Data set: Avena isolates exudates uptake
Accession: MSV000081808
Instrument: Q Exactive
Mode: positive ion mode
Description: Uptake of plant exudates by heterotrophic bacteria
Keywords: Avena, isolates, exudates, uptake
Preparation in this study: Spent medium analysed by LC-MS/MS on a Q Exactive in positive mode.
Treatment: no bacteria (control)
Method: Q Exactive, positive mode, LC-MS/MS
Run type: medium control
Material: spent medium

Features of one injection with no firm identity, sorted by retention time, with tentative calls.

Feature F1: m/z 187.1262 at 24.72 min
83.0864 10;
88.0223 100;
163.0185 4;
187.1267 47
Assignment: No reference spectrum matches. No confident formula. Small ions: 83.0864 C6H11+.

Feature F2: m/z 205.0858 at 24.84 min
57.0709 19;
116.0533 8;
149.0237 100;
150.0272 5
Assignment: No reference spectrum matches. No confident formula. Small ions: 57.0709 C4H9+.

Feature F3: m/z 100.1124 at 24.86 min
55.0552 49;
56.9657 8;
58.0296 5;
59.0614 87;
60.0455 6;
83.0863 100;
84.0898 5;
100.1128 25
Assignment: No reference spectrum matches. No confident formula. Small ions: 83.0863 C6H11+, 55.0552 C4H7+.
